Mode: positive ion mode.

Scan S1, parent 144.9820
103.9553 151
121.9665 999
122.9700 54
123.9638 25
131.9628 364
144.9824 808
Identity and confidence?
Likely inorganic or metal-containing ion. RT = 493 s

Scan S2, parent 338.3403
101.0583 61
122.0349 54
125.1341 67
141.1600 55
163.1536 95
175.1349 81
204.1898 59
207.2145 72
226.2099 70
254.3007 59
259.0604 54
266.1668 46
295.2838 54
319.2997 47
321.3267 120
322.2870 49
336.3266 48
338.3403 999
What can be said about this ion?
Tentative composition C22H44NO+. A better scan would help confirm this. RT = 483 s

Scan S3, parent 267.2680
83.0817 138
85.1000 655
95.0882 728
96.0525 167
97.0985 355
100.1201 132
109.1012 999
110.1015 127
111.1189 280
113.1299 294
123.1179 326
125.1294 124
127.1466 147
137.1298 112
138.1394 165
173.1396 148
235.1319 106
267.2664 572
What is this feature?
Likely formula C18H34O ([M+H]+, ion C18H35O+). RT = 485 s

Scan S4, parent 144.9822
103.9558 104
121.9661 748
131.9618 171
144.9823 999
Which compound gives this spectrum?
Probably not a sample metabolite as such: iron adduct ion, FeC3H7NO2+. A better scan would help confirm this. RT = 491 s

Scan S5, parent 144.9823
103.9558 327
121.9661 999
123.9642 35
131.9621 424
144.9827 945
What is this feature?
Likely inorganic or metal-containing ion. RT = 494 s

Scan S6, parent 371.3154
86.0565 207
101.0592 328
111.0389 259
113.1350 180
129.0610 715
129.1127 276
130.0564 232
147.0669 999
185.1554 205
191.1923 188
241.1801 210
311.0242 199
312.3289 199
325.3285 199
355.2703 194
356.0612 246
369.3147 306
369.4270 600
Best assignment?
Tentative composition C22H43O4+. Much of the strong signal is not assigned to this ion. RT = 493 s

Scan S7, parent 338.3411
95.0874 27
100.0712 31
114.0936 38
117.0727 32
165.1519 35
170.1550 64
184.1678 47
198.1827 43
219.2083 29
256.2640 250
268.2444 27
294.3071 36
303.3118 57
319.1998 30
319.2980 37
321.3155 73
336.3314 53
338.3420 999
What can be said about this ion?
Composition C22H44NO+; not identified further. RT = 488 s

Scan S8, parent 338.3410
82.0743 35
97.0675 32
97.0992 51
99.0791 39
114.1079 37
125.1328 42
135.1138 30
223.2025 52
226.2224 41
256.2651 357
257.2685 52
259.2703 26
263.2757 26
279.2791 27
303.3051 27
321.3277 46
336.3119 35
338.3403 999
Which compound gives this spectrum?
Tentative composition C22H44NO+. RT = 487 s.
Fragment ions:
125.1328: C9H17+
256.2651: C16H34NO+ loss of C6H10
303.3051: C22H39+ loss of H2O + NH3
338.3403: precursor

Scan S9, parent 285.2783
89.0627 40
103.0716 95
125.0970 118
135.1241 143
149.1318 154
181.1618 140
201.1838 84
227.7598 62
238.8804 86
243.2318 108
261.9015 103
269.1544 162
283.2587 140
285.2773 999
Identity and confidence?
Composition C18H37O2+; not identified further. A better scan would help confirm this. RT = 488 s

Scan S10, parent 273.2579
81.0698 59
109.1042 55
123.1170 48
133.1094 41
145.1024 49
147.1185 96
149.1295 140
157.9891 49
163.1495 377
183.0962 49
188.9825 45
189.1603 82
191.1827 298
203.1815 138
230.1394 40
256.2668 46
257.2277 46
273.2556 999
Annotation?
Composition C20H33+; not identified further. RT = 492 s

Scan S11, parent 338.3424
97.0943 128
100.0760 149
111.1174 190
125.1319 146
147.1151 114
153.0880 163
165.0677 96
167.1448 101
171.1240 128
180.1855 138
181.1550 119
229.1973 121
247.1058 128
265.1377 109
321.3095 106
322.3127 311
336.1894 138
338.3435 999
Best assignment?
Likely formula C22H43NO ([M+H]+, ion C22H44NO+). RT = 485 s

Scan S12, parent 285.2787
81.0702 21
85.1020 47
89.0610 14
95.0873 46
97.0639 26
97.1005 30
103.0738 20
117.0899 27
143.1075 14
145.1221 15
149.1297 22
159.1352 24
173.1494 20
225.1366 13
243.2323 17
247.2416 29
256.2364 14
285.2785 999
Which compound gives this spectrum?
Composition C18H37O2+; not identified further. RT = 484 s

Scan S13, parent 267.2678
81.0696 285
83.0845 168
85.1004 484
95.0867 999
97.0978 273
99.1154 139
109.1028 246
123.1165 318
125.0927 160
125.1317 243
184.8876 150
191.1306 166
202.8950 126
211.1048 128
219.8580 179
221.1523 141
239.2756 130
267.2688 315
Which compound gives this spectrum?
Composition C18H35O+; not identified further. A better scan would help confirm this. RT = 484 s

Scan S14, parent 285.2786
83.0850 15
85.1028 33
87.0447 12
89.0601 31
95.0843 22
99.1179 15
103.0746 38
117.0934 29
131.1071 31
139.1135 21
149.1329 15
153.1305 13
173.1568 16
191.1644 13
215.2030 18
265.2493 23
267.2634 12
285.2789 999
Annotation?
[M+H]+ of C18H36O2; a weak lead is Methyl heptadecanoate, CCCCCCCCCCCCCCCCC(=O)OC or something close to it. RT = 485 s

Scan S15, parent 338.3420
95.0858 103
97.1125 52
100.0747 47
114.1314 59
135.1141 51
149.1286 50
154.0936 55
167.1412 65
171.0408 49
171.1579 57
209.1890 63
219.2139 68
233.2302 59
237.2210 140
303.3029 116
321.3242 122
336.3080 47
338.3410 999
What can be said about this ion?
Tentative composition C22H44NO+. RT = 490 s

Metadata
Organism or sample type: Homo sapiens
Acquired on: maXis
Study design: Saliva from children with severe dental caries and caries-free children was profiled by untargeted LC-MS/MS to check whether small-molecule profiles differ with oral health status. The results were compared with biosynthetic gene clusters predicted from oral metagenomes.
Method: C18 reverse phase, ESI positive, maXis
Extract: methanol-water (4:1)
Material: saliva
Dentition stage: Mixed
Clinical group: severe dental caries
Project: Children Saliva
